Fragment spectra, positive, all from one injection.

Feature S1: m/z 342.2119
peakList = [(297.1540,999,"C12H25O8+ (loss of C2H7N)"),(103.0389,942,"C4H7O3+"),(89.0596,619,"C4H9O2+"),(133.0858,386,"C6H13O3+"),(163.0752,360,"C10H11O2+ (loss of C4H21NO6)"),(87.0440,262,"C4H7O2+"),(131.0701,233,"C6H11O3+"),(105.0334,208,"C7H5O+"),(177.1120,203,"C8H17O4+ (loss of C6H15NO4)"),(342.2122,178,"C14H32NO8+ (precursor)"),(269.1590,163,"C11H25O7+ (loss of C3H7NO)"),(175.0964,137,"C8H15O4+ (loss of C6H17NO4)"),(147.0650,131,"C6H11O4+ (loss of C8H21NO4)"),(181.0492,126,"C9H9O4+ (loss of C5H23NO4)"),(279.1432,114,"C12H23O7+ (loss of C2H9NO)"),(191.0910,105),(251.1487,93,"C11H23O6+ (loss of C3H9NO2)"),(163.0959,87,"C7H15O4+ (loss of C7H17NO4)"),(298.1568,73),(235.1182,45),(103.0752,42,"C5H11O2+"),(207.1227,42,"C9H19O5+ (loss of C5H13NO3)"),(107.0701,33),(165.1122,32),(195.1226,32),(59.0494,31),(121.0859,30)]
Call: [M+NH4]+ of C14H28O8; a weak lead is CCOC(=O)COCCOCCOCCOCCOCCO or something close to it. Retention time: 100 s.
Structure candidates for C14H28O8 [M+NH4]+, most likely first: 0.35 CCOC(=O)COCCOCCOCCOCCOCCO; 0.65 none of these

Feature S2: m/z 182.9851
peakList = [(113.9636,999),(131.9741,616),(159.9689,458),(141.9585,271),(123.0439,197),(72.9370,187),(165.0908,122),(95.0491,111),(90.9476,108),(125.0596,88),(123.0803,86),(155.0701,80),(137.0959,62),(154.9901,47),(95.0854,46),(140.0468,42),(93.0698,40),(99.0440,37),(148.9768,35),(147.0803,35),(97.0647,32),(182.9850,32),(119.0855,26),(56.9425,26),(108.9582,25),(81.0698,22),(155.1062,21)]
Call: Probably not a sample metabolite as such: iron adduct ion, FeC5H7N2O2+. A better scan would help confirm this. Retention time: 101 s.

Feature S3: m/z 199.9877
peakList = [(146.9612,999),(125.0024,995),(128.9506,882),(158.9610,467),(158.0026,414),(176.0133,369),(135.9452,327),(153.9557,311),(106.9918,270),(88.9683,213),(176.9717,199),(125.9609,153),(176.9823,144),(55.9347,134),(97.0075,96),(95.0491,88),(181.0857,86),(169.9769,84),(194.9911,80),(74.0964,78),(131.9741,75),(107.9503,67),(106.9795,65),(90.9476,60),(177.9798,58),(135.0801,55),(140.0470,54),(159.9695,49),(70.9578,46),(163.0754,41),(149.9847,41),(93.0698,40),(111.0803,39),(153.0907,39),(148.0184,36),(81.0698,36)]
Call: Probably not a sample metabolite as such: iron adduct ion, FeC5H8N2O3+. Retention time: 101 s.

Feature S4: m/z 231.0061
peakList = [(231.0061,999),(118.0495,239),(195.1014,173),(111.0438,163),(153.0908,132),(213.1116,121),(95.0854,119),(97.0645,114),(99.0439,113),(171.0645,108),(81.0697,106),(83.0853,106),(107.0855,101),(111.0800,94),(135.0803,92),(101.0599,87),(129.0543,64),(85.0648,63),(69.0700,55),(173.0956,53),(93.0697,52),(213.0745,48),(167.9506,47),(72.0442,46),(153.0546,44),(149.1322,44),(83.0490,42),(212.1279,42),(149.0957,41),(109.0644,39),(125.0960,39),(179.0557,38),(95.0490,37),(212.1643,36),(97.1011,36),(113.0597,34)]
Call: By mass alone: 111.0438 C6H7O2+, 99.0439 C5H7O2+, 95.0490 C6H7O+, 83.0490 C5H7O+, 72.0442 C3H6NO+. Formula: undetermined. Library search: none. Retention time: 101 s.

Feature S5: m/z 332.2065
peakList = [(149.0596,999,"C9H9O2+ (loss of C7H21NO4)"),(167.0701,779,"C9H11O3+ (loss of C7H19NO3)"),(137.0596,569,"C8H9O2+ (loss of C8H21NO4)"),(275.1096,97),(288.0985,74),(105.0333,72,"C7H5O+"),(309.0093,64),(150.0633,63),(310.0028,56),(285.9916,55),(286.0570,52),(286.9875,42),(332.2097,35,"C16H30NO6+ (precursor)"),(308.9001,34),(113.0596,32)]
Call: C16H30NO6+; most likely C16H26O6 as [M+NH4]+. No structure assigned. A better scan would help confirm this. Retention time: 102 s.

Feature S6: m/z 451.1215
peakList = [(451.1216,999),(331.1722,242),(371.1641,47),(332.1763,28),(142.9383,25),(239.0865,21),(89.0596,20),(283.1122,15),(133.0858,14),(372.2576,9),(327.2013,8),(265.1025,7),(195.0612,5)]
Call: Losses from the precursor: SO3 to 371.1641. By mass alone: 133.0858 C6H13O3+, 89.0596 C4H9O2+. Formula: undetermined. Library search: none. Retention time: 102 s.

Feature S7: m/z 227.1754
peakList = [(100.1120,999,"C6H14N+ (loss of C6H9NO2)"),(227.1754,599,"C12H23N2O2+ (precursor)"),(209.1661,253),(167.0701,218),(163.9402,123),(181.9504,113),(109.1011,101,"C8H13+ (loss of C4H10N2O2)"),(209.0807,73),(83.0855,70,"C6H11+ (loss of C6H12N2O2)"),(125.0961,69,"C8H13O+ (loss of C4H10N2O)"),(123.0804,68,"C8H11O+ (loss of C4H12N2O)"),(90.9765,60),(178.0621,55),(95.0853,54,"C7H11+ (loss of C5H12N2O2)"),(146.9612,52),(163.9640,50),(55.0545,45,"C4H7+ (loss of C8H16N2O2)"),(128.9506,44),(186.9559,43),(101.1155,43),(149.0960,43,"C10H13O+ (loss of C2H10N2O)"),(81.0698,41,"C6H9+ (loss of C6H14N2O2)"),(177.0540,40),(107.0855,40),(151.1114,39),(121.1013,39),(181.0853,39),(167.1067,38),(127.1113,38),(163.0025,38),(71.0490,38),(85.0648,37),(183.0296,36),(99.0439,36),(109.0648,35),(139.0752,35)]
Call: Tentative composition C12H23N2O2+. Retention time: 103 s.

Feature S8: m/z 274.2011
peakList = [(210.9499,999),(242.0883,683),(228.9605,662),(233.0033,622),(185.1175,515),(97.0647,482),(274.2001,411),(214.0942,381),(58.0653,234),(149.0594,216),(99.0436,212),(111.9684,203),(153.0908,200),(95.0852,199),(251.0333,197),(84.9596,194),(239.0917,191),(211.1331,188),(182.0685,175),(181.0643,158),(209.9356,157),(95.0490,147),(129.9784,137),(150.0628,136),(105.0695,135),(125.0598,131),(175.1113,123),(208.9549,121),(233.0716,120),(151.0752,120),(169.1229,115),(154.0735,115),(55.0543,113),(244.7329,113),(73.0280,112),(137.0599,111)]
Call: Composition C14H28NO4+; not identified further. A better scan would help confirm this. Much of the strong signal is not assigned to this ion. Retention time: 103 s.

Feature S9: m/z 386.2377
peakList = [(254.1495,999),(103.0389,562,"C4H7O3+"),(89.0597,476,"C4H9O2+"),(133.0856,430,"C6H13O3+"),(341.1808,314,"C14H29O9+ (loss of C2H7N)"),(87.0441,282,"C4H7O2+"),(147.0648,238,"C6H11O4+"),(113.0597,122,"C6H9O2+"),(386.2366,74,"C16H36NO9+ (precursor)"),(207.1230,61,"C9H19O5+ (loss of C7H17NO4)"),(231.0071,61),(236.1394,60),(344.9565,59),(251.1496,47,"C11H23O6+ (loss of C5H13NO3)"),(104.8624,45)]
Call: C16H36NO9+; most likely C16H32O9 as [M+NH4]+. No structure assigned. Retention time: 103 s.
Structure candidates for C16H32O9 [M+NH4]+, most likely first: 0.15 CCOC(=O)COCCOCCOCCOCCOCCOCCO; 0.85 none of these

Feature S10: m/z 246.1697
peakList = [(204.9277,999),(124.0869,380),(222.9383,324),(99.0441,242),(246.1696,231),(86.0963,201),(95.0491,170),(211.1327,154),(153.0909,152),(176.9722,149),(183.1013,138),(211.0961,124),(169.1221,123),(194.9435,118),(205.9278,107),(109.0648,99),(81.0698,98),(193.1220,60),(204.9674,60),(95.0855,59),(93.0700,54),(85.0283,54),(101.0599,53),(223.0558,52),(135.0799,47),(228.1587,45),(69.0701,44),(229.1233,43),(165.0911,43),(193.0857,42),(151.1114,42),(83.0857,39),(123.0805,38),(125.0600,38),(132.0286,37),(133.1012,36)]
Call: Composition C12H24NO4+; not identified further. Retention time: 105 s.

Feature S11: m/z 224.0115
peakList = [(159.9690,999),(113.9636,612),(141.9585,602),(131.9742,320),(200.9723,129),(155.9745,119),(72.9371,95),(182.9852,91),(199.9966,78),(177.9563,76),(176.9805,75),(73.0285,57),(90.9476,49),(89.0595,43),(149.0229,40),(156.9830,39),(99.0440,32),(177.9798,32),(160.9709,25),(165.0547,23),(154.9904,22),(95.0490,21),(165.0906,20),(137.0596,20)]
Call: Likely inorganic or metal-containing ion. Retention time: 106 s.

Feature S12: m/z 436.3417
peakList = [(149.0233,999,"C8H5O3+"),(71.0855,189,"C5H11+"),(167.0339,143,"C8H7O4+"),(57.0701,70,"C4H9+"),(137.0592,57,"C8H9O2+"),(150.0267,50),(374.9276,41),(183.1020,31),(314.7307,31),(190.0949,31),(178.0873,29)]
Call: C26H46NO4+; most likely C26H42O4 as [M+NH4]+. No structure assigned. Class: Benzene and substituted derivatives. Retention time: 106 s.
Structure candidates for C26H42O4 [M+NH4]+, most likely first: 0.11 Dinonyl phthalate, CCCCCCCCCOC(=O)c1ccccc1C(=O)OCCCCCCCCC; 0.05 Octyl decyl phthalate, CCCCCCCCCCOC(=O)c1ccccc1C(=O)OCCCCCCCC; 0.04 1-O-heptyl 2-O-undecyl benzene-1,2-dicarboxylate, CCCCCCCCCCCOC(=O)c1ccccc1C(=O)OCCCCCCC; 0.03 bis(2-ethylheptyl) benzene-1,2-dicarboxylate, CCCCCC(CC)COC(=O)c1ccccc1C(=O)OCC(CC)CCCCC; 0.77 none of these

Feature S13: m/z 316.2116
peakList = [(102.0913,999,"C5H12NO+"),(316.2113,562,"C16H30NO5+ (precursor)"),(123.1166,225,"C9H15+ (loss of C7H15NO5)"),(149.0595,84,"C9H9O2+ (loss of C7H21NO3)"),(150.0630,77),(293.0264,60),(62.0602,60,"C2H8NO+"),(87.0440,50,"C4H7O2+"),(81.0698,49,"C6H9+"),(115.0387,37),(128.1068,37),(103.0946,26),(84.0806,25),(275.0160,24),(184.1694,23)]
Call: C16H30NO5+; most likely C16H29NO5 as [M+H]+. No structure assigned. Class: Fatty Acyls. Retention time: 107 s.
Structure candidates for C16H29NO5 [M+H]+, most likely first: 0.11 COC(=O)CCC(=O)OCCN1C(C)(C)CC(O)CC1(C)C; 0.03 CC1(C)CC(OC(=O)CCCC(=O)O)CC(C)(C)N1CCO (in silico); 0.03 COC(=O)CCC(=O)OC1CC(C)(C)N(CCO)C(C)(C)C1 (in silico); 0.83 none of these

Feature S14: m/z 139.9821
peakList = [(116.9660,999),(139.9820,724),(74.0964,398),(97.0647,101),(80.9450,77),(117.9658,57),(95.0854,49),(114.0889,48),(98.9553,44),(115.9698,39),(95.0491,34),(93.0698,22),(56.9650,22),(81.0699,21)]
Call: Likely inorganic or metal-containing ion. A better scan would help confirm this. Retention time: 107 s.

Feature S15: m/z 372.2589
peakList = [(89.0596,999,"C4H9O2+"),(133.0858,735,"C6H13O3+"),(327.2009,722,"C14H31O8+ (loss of C2H7N)"),(177.1118,215,"C8H17O4+ (loss of C8H21NO4)"),(372.2583,164,"C16H38NO8+ (precursor)"),(103.0388,100,"C4H7O3+"),(328.2034,82),(239.1485,48,"C10H23O6+ (loss of C6H15NO2)"),(73.0282,47,"C3H5O2+"),(221.1382,42),(283.1740,39),(87.0439,32),(107.0702,27),(90.0630,27)]
Call: C16H38NO8+; most likely C16H34O8 as [M+NH4]+. No structure assigned. Class: Organooxygen compounds. Retention time: 108 s.
Structure candidates for C16H34O8 [M+NH4]+, most likely first: 0.30 CCOCCOCCOCCOCCOCCOCCOCCO; 0.05 CCC(O)COCCOCCOCCOCCOCCOCCO; 0.65 none of these

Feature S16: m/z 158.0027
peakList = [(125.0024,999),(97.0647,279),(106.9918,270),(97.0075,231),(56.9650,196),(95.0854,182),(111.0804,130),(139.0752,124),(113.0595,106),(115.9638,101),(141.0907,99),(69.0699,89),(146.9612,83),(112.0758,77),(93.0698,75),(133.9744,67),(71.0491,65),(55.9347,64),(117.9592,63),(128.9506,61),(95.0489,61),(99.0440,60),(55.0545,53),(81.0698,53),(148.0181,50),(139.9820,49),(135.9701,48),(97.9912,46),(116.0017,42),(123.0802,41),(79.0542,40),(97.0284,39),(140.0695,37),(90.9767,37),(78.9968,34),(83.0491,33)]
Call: Formula: undetermined. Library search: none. Retention time: 108 s.

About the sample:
Source given for the study: built environment
MS platform: Q Exactive
Study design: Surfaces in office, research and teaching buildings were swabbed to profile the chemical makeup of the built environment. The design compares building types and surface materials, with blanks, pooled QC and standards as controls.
Surface location: floor_Office
Extract: 50% ethanol
Setting: research building
Method: C18 positive ESI Q Exactive Plus
Material: linoleum surface swab
Title: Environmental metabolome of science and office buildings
